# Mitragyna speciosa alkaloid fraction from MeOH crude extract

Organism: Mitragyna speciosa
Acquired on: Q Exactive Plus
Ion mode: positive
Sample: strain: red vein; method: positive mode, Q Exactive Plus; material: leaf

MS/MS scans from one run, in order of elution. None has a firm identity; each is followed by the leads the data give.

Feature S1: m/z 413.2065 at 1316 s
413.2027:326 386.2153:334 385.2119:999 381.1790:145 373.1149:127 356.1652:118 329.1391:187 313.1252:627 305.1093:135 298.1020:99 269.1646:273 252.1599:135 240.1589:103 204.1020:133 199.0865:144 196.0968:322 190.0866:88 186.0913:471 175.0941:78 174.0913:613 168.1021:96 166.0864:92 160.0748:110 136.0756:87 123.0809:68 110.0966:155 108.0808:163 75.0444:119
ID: Ion C23H29N2O5+, likely [M+H]+ of C23H28N2O5; structure open.
Assigned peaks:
  413.2027 precursor
  385.2119 C22H29N2O4+ loss of CO
  381.1790 C22H25N2O4+ loss of CH4O
  329.1391 C19H21O5+ loss of C4H8N2
  269.1646 C17H21N2O+
  252.1599 C14H22NO3+
  240.1589 C13H22NO3+
  204.1020 C12H14NO2+
  199.0865 C12H11N2O+
  196.0968 C10H14NO3+
  190.0866 C11H12NO2+
  186.0913 C12H12NO+
  174.0913 C11H12NO+
  168.1021 C9H14NO2+
  166.0864 C9H12NO2+
  160.0748 C10H10NO+
  136.0756 C8H10NO+
  123.0809 C8H11O+
  110.0966 C7H12N+
  108.0808 C7H10N+
  75.0444 C3H7O2+

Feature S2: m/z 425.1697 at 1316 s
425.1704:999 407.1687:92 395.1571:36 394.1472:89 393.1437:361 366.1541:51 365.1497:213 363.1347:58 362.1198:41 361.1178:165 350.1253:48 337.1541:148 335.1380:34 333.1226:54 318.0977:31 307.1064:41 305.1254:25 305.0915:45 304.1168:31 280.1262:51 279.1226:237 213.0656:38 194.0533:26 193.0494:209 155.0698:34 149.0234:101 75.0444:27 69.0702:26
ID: Best ion formula, uncertain: C23H25N2O6+.
Assigned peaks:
  425.1704 precursor
  393.1437 C22H21N2O5+ loss of CH4O
  365.1497 C21H21N2O4+ loss of C2H4O2
  363.1347 C21H19N2O4+ loss of C2H6O2
  361.1178 C21H17N2O4+ loss of C2H8O2
  350.1253 C20H18N2O4+•
  337.1541 C20H21N2O3+ loss of C3H4O3
  335.1380 C20H19N2O3+ loss of C3H6O3
  333.1226 C20H17N2O3+ loss of C3H8O3
  318.0977 C16H16NO6+
  307.1064 C18H15N2O3+
  305.0915 C18H13N2O3+
  304.1168 C16H18NO5+
  279.1226 C15H19O5+
  213.0656 C12H9N2O2+
  193.0494 C10H9O4+
  155.0698 C8H11O3+
  149.0234 C8H5O3+
  75.0444 C3H7O2+
  69.0702 C5H9+

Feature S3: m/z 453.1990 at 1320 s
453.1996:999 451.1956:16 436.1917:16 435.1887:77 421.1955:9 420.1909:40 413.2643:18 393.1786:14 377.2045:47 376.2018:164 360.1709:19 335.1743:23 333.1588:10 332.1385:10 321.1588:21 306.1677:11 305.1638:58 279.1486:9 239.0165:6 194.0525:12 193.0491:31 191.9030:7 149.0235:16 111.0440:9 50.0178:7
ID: Composition C23H30N2NaO6+; not identified further. Another ion of the same compound would help confirm this.

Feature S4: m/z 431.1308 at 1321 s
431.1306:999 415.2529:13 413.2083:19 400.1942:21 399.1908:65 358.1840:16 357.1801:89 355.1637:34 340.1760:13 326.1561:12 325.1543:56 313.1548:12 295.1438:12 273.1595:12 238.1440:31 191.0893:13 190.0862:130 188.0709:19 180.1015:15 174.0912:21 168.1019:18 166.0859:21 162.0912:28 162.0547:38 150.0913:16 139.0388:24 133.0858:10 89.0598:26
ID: Composition C20H24NaO9+; not identified further. Another ion of the same compound would help confirm this.

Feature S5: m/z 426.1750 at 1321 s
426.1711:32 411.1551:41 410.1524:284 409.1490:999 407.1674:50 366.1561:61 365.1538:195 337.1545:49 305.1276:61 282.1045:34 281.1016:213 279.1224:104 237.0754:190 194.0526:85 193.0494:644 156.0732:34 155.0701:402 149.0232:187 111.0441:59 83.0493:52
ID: Ion C20H28NO9+, likely [M+NH4]+ of C20H24O9; structure open.
Structure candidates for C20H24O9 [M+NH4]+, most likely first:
  10% O=C1CCCCC(=O)OCCOC(=O)c2cccc(c2)C(=O)OCCOCCO1
  5% O=C1CCCCC(=O)OCCOC(=O)c2ccccc2C(=O)OCCOCCO1
  85% other
Assigned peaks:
  426.1711 precursor
  409.1490 C20H25O9+ loss of NH3
  281.1016 C14H17O6+
  279.1224 C15H19O5+
  237.0754 C12H13O5+
  193.0494 C10H9O4+
  155.0701 C8H11O3+
  149.0232 C8H5O3+
  111.0441 C6H7O2+
  83.0493 C5H7O+

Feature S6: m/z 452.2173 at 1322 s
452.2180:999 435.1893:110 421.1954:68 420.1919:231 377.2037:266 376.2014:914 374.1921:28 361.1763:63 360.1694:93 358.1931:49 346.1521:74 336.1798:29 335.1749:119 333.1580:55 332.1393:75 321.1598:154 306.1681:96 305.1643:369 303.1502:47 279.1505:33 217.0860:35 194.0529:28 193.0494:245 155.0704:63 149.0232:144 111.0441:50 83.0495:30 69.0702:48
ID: Losses from the precursor: NH3 to 435.1893, CH4O to 420.1919. Small ions: 69.0702 C5H9+. No confident formula. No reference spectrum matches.

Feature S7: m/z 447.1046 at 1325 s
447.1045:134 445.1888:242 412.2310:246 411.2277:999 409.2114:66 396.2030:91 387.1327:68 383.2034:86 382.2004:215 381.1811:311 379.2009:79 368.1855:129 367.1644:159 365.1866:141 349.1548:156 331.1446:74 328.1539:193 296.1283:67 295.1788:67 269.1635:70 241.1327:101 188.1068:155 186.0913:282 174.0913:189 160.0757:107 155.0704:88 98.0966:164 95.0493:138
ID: Best ion formula, uncertain: C20H24KO9+. Another ion of the same compound would help confirm this. Much of the strong signal is not assigned to this ion.

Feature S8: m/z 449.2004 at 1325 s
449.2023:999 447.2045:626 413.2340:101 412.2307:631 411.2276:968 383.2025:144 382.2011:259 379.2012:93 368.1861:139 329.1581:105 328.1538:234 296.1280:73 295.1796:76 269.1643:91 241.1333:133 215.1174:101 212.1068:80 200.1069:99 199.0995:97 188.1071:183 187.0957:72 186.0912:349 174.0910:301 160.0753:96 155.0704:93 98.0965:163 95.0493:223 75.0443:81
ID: Small ions: 98.0965 C6H12N+, 75.0443 C3H7O2+. No confident formula. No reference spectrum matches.

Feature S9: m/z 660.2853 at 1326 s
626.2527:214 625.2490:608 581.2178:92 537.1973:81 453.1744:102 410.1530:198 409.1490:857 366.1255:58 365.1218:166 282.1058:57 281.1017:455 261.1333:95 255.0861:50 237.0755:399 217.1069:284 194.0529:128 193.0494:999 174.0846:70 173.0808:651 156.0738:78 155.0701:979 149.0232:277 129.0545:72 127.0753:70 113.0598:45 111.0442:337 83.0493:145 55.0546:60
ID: Losses from the precursor: H2O + NH3 to 625.2490. Small ions: 55.0546 C4H7+. No confident formula. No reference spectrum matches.

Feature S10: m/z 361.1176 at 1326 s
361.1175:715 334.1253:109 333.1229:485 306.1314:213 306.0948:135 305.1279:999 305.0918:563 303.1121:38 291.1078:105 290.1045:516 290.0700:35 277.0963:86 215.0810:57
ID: Best ion formula, uncertain: C21H17N2O4+.
Assigned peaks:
  361.1175 precursor
  333.1229 C20H17N2O3+ loss of CO
  305.1279 C19H17N2O2+ loss of C2O2
  305.0918 C18H13N2O3+ loss of C3H4O
  290.1045 C18H14N2O2+•
  277.0963 C17H13N2O2+ loss of C4H4O2
  215.0810 C12H11N2O2+

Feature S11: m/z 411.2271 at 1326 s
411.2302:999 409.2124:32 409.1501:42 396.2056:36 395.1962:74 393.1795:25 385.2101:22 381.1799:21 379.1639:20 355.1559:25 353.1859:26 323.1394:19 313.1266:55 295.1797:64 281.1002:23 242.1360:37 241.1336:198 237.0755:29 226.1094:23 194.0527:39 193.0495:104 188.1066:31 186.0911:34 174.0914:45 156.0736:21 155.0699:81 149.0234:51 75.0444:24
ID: Small ions: 75.0444 C3H7O2+. Ranked ion formulas (unconfirmed): C24H31N2O4+ (70% of fragment height). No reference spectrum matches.

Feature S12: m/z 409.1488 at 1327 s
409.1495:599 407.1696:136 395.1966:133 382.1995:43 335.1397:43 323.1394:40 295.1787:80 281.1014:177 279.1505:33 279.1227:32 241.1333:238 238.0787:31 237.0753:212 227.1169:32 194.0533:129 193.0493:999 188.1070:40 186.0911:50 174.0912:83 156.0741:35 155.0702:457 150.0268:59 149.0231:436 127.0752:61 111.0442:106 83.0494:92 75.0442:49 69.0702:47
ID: Ion C20H25O9+, likely [M+H]+ of C20H24O9; structure open. Likely class: Carboxylic acids and derivatives.
Structure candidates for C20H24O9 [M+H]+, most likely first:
  9% O=C1CCCCC(=O)OCCOC(=O)c2ccccc2C(=O)OCCOCCO1
  9% O=C1CCCCC(=O)OCCOC(=O)c2cccc(c2)C(=O)OCCOCCO1
  82% other
Assigned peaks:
  409.1495 precursor
  281.1014 C14H17O6+
  237.0753 C12H13O5+
  193.0493 C10H9O4+
  155.0702 C8H11O3+
  149.0231 C8H5O3+
  127.0752 C7H11O2+
  111.0442 C6H7O2+
  83.0494 C5H7O+
  75.0442 C3H7O2+
  69.0702 C5H9+

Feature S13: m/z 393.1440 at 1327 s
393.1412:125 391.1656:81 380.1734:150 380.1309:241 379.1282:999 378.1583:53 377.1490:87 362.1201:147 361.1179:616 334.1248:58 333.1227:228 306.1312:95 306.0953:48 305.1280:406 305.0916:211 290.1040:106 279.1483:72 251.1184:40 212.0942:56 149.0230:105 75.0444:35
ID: Best ion formula, uncertain: C22H21N2O5+.
Structure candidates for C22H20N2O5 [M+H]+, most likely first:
  16% COC(=O)c1cc2c([nH]c3ccccc32)c(-c2ccc(OC)c(OC)c2OC)n1
  84% other
Assigned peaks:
  393.1412 precursor
  379.1282 C21H19N2O5+ loss of CH2
  361.1179 C21H17N2O4+ loss of CH4O
  333.1227 C20H17N2O3+ loss of C2H4O2
  305.1280 C19H17N2O2+ loss of C3H4O3
  305.0916 C18H13N2O3+ loss of C4H8O2
  290.1040 C15H16NO5+
  279.1483 C18H19N2O+
  251.1184 C16H15N2O+
  149.0230 C8H5O3+

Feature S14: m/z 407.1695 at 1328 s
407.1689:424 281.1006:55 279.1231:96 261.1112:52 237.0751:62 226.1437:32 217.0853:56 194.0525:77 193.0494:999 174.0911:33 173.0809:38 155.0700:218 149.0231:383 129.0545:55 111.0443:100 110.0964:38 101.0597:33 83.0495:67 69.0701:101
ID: Best ion formula, uncertain: C21H27O8+. Likely class: Carboxylic acids and derivatives.
Structure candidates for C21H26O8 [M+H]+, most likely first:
  15% CC1(C)COC(=O)CCCCC(=O)OCCOC(=O)c2ccccc2C(=O)OC1
  5% CC1(C)COC(=O)CCCCC(=O)OCCOC(=O)c2ccc(cc2)C(=O)OC1 (in silico)
  80% other
Assigned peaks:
  407.1689 precursor
  281.1006 C14H17O6+
  279.1231 C15H19O5+
  261.1112 C15H17O4+
  237.0751 C12H13O5+
  217.0853 C13H13O3+
  193.0494 C10H9O4+
  155.0700 C8H11O3+
  149.0231 C8H5O3+
  129.0545 C6H9O3+
  111.0443 C6H7O2+
  83.0495 C5H7O+
  69.0701 C5H9+

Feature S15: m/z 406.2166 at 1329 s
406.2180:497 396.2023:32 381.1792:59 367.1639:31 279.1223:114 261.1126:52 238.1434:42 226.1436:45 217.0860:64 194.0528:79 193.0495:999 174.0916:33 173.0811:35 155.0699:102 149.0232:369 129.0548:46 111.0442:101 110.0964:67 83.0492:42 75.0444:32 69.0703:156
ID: Small ions: 110.0964 C7H12N+, 69.0703 C5H9+. No confident formula. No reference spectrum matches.
